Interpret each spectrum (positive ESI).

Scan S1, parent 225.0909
strong (>30%): 197.096 [C14H13O+ (loss of CO)] 225.091 [C15H13O2+ precursor]
medium (5-30%): 105.033 [C7H5O+ (loss of C8H8O)] 165.070 [C13H9+ (loss of C2H4O2)]
Call: Tentatively methyl 2-hydroxy-2,2-diphenylacetate, COC(=O)C(O)(c1ccccc1)c1ccccc1 (C15H14O3, [M+H-H2O]+). Eluted at 4.6 min.
Candidates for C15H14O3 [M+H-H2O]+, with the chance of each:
  methyl 2-hydroxy-2,2-diphenylacetate, COC(=O)C(O)(c1ccccc1)c1ccccc1: 0.69
  something else: 0.31

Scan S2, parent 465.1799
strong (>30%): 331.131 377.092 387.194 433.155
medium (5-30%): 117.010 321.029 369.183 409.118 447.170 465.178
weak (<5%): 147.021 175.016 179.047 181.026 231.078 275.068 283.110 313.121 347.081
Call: Neutral losses: CH4O to 433.155, C4H8 to 409.118. Formula candidates: C20H35O8P2+ (100% of fragment height). If right, neutral C20H34O8P2, [M+H]+. Assuming C20H35O8P2+: fragments: 447.170 C20H33O7P2+, 433.155 C19H31O7P2+, 409.118 C16H27O8P2+, 377.092 C15H23O7P2+, 369.183 C19H30O5P+, 321.029 C11H15O7P2+, 313.121 C15H22O5P+, 181.026 C5H10O5P+. Eluted at 4.5 min.

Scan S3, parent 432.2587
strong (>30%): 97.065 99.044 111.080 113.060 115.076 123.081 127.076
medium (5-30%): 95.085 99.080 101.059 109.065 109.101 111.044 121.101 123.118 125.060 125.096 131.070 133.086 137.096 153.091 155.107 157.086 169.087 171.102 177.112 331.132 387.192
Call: Formula candidates: C21H38NO8+ (96% of fragment height). If right, neutral C21H34O8, [M+NH4]+. Assuming C21H38NO8+: fragment formulas: 177.112 C8H17O4+, 171.102 C9H15O3+, 169.087 C9H13O3+, 157.086 C8H13O3+, 155.107 C9H15O2+, 153.091 C9H13O2+, 137.096 C9H13O+, 133.086 C6H13O3+, 131.070 C6H11O3+, 127.076 C7H11O2+, 125.096 C8H13O+, 125.060 C7H9O2+, 123.118 C9H15+, 123.081 C8H11O+, 121.101 C9H13+, 115.076 C6H11O2+, 113.060 C6H9O2+, 111.080 C7H11O+, 111.044 C6H7O2+, 109.101 C8H13+, 109.065 C7H9O+, 101.059 C5H9O2+, 99.080 C6H11O+, 99.044 C5H7O2+, 97.065 C6H9O+, 95.085 C7H11+. Eluted at 4.4 min.

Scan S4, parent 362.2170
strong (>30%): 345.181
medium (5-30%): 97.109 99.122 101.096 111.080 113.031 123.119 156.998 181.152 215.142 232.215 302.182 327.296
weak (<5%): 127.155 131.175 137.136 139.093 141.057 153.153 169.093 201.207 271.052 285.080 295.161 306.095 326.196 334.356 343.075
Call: Composition C17H32NO7+; not identified further. A better scan would help confirm this. Eluted at 4.5 min.

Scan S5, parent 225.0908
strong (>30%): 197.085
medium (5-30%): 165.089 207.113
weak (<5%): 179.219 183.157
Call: Composition C15H13O2+; not identified further. A better scan would help confirm this. Some main peaks are unassigned, so the spectrum may be mixed. Eluted at 4.4 min.

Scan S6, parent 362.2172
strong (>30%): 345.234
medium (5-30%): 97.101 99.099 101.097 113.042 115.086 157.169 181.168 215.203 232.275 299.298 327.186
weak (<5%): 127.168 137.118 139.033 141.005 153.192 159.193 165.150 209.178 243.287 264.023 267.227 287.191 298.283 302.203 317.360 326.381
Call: Composition C17H32NO7+; not identified further. A better scan would help confirm this. Some main peaks are unassigned, so the spectrum may be mixed. Eluted at 4.3 min.

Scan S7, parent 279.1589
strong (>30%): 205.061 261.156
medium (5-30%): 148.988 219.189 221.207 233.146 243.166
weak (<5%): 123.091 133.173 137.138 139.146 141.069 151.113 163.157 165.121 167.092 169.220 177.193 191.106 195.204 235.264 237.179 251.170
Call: Composition C16H23O4+; not identified further. A better scan would help confirm this. Some main peaks are unassigned, so the spectrum may be mixed. Eluted at 4.3 min.

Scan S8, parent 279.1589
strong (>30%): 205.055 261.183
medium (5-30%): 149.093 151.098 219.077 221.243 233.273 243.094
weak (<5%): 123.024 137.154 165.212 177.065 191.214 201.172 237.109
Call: Composition C16H23O4+; not identified further. A better scan would help confirm this. Some main peaks are unassigned, so the spectrum may be mixed. Eluted at 4.7 min.

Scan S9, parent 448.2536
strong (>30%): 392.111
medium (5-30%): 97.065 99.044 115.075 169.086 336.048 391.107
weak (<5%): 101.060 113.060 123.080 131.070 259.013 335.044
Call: By mass alone: 115.075 C6H11O2+, 99.044 C5H7O2+, 97.065 C6H9O+. Eluted at 4.4 min.

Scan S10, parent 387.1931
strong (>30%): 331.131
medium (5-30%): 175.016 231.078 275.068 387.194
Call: Neutral losses: C4H8 to 331.131. Formula candidates: C19H32O6P+ (100% of fragment height). Eluted at 4.6 min.

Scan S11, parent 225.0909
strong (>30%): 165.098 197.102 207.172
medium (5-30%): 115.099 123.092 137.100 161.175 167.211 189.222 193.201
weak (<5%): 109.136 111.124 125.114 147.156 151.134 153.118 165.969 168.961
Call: Composition C15H13O2+; not identified further. A better scan would help confirm this. Some main peaks are unassigned, so the spectrum may be mixed. Eluted at 4.6 min.

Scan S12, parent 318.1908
strong (>30%): 97.065 [C6H9O+] 99.044 [C5H7O2+] 115.075 [C6H11O2+] 157.086 [C8H13O3+ (loss of C7H15NO3)]
medium (5-30%): 95.085 [C7H11+] 101.060 [C5H9O2+] 113.059 [C6H9O2+] 123.081 [C8H11O+ (loss of C7H17NO5)] 141.091 [C8H13O2+ (loss of C7H15NO4)] 169.086 [C9H13O3+ (loss of C6H15NO3)] 183.175 [C12H23O+ (loss of C3H5NO5)]
weak (<5%): 107.085 109.065 [C7H9O+] 109.101 [C8H13+] 111.045 111.080 125.060 127.076 137.096 142.099 145.050 179.107
Call: C15H28NO6+; most likely C15H24O6 as [M+NH4]+. No structure assigned. Eluted at 4.3 min.
Candidates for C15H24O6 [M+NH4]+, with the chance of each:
  CC=COC1C(C2COC(C)(C)O2)OC2OC(C)(C)OC21: 0.11
  something else: 0.89

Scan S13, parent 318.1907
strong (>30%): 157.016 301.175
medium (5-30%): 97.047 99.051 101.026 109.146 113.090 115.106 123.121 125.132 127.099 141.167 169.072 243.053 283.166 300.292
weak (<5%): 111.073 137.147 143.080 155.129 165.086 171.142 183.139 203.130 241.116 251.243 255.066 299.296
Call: Composition C15H28NO6+; not identified further. A better scan would help confirm this. Some main peaks are unassigned, so the spectrum may be mixed. Eluted at 4.5 min.

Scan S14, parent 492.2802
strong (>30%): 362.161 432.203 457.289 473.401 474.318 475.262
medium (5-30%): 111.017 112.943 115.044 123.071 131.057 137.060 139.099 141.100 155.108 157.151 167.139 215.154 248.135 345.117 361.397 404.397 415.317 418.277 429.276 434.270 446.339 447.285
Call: Composition C23H42NO10+; not identified further. A better scan would help confirm this. Some main peaks are unassigned, so the spectrum may be mixed. Eluted at 4.4 min.

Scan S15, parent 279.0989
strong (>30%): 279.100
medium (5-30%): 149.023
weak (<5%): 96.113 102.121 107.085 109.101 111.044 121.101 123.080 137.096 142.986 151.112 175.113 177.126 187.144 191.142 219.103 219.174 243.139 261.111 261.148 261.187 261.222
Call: By mass alone: 151.112 C10H15O+, 137.096 C9H13O+, 123.080 C8H11O+, 121.101 C9H13+, 111.044 C6H7O2+, 109.101 C8H13+, 107.085 C8H11+. Formula candidates: C11H20O6P+ (46% of fragment height). Eluted at 4.5 min.

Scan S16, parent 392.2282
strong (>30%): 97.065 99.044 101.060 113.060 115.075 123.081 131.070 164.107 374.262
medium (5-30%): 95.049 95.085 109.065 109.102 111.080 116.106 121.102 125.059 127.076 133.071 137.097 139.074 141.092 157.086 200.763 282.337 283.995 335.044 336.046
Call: By mass alone: 164.107 C10H14NO+, 157.086 C8H13O3+, 141.092 C8H13O2+, 131.070 C6H11O3+, 127.076 C7H11O2+, 125.059 C7H9O2+, 123.081 C8H11O+, 115.075 C6H11O2+, 113.060 C6H9O2+, 111.080 C7H11O+, 109.102 C8H13+, 109.065 C7H9O+, 101.060 C5H9O2+, 99.044 C5H7O2+, 97.065 C6H9O+, 95.049 C6H7O+. Formula candidates: C18H34NO8+ (83% of fragment height). Eluted at 4.3 min.

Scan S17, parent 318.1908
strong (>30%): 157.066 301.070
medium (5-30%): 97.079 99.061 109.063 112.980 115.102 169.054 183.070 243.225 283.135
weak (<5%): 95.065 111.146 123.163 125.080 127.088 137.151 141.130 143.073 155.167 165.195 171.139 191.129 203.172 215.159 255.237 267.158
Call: Composition C15H28NO6+; not identified further. A better scan would help confirm this. Some main peaks are unassigned, so the spectrum may be mixed. Eluted at 4.3 min.

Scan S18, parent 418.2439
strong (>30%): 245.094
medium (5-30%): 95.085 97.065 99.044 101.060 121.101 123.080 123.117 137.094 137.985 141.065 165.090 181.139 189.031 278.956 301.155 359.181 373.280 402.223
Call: Ion formula probably C20H36NO8+. A better scan would help confirm this. Some main peaks are unassigned, so the spectrum may be mixed. Eluted at 4.6 min.

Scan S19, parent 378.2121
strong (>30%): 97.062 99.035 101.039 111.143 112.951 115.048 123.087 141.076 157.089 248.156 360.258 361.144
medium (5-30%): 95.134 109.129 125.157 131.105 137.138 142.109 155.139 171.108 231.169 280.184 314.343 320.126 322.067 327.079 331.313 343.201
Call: By mass alone: 142.109 C5H12N5+. Eluted at 4.3 min.

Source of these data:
Organism: Homo sapiens
Instrument: LTQ Orbitrap Velos
Preparation in this study: Lipids extracted from cell monolayers by chloroform/methanol (MPLEx); lipid phase analysed by LC-MS/MS on an LTQ Orbitrap Velos, positive mode.
Study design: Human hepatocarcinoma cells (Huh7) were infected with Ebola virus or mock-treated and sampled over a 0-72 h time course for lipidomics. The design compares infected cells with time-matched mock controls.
Run details: material: hepatocarcinoma cell line cells; extract: chloroform/methanol lipid phase (MPLEx); method: lipidomics LC-MS/MS positive mode, LTQ Orbitrap Velos; treatment: Ebola virus infection; time: 24 h
Dataset: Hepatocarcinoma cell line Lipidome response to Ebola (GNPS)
